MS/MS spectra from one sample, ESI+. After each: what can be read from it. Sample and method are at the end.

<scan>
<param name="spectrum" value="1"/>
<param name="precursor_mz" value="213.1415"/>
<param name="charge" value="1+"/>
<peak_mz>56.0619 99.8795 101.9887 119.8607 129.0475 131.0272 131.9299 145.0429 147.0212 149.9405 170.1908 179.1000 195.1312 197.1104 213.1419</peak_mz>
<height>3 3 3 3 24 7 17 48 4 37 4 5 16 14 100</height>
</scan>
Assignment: Mass differences fit H2O to 195.1312. RT = 11.8 min

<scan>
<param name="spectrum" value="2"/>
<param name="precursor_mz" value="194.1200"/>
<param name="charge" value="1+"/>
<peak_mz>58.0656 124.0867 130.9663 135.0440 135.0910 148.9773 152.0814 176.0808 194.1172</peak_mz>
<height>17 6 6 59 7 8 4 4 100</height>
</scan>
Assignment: C11H16NO2+; most likely C11H15NO2 as [M+H]+. No structure assigned. Confidence 0.85. RT = 11.8 min.
Peak formulas, by exact mass: m/z 58.0656 C3H8N+ (C8H8O2 lost) | m/z 135.0440 C8H7O2+ (C3H9N lost) | m/z 194.1172 C11H16NO2+ precursor

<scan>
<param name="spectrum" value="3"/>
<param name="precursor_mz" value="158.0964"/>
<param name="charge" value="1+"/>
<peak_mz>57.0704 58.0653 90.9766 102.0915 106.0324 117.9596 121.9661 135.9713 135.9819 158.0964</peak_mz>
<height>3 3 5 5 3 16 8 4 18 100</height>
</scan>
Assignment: Low-mass fragments fit 57.0704 C4H9+. RT = 11.8 min

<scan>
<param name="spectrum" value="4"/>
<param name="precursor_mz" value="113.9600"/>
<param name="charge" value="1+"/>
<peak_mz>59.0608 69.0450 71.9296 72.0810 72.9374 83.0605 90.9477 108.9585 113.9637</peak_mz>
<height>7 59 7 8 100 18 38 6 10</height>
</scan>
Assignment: Reads as inorganic or metal-containing ion. A better scan would help confirm this. Confidence 0.78. RT = 11.8 min

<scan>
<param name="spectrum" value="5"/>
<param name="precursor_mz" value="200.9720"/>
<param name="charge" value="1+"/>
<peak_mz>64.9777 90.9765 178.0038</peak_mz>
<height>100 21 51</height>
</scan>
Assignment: Reads as inorganic or metal-containing ion. A better scan would help confirm this. Confidence 0.78. RT = 11.8 min

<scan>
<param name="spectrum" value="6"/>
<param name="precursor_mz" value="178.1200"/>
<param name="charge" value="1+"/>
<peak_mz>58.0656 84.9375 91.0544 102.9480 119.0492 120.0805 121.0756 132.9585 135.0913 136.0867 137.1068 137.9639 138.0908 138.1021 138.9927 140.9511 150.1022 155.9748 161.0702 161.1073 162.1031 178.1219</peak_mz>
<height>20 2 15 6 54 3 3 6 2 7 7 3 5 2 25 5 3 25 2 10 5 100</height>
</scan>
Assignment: Low-mass fragments fit 150.1022 C8H12N3+, 137.1068 C8H13N2+, 136.0867 C7H10N3+, 121.0756 C7H9N2+, 58.0656 C3H8N+. RT = 11.8 min

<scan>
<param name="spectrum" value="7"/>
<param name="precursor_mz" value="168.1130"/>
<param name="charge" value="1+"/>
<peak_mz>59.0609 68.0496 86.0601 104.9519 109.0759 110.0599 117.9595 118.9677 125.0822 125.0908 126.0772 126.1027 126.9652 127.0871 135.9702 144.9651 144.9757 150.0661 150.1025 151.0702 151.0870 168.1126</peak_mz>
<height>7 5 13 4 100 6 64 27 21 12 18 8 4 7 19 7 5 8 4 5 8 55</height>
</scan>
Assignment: C8H14N3O+; most likely C8H13N3O as [M+H]+. No structure assigned. RT = 11.8 min

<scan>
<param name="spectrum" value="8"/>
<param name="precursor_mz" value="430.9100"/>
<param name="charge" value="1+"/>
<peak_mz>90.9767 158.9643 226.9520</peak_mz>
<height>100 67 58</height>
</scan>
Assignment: Reads as inorganic or metal-containing ion. Confidence 0.80. RT = 11.8 min

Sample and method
Organism: Mus musculus
Mass spectrometer: Q Exactive
Sample metadata: latitude and longitude as deposited: 40.10 N, 107.25 W; time: day -1; social defeat: SHC; setting: chronic disruption of rhythms; method: C18 reverse phase, positive mode, Q Exactive; treatment: vehicle (borate-buffered saline); strain: C57BL/6N; material: feces
Title: ONR Primary - Stool
MassIVE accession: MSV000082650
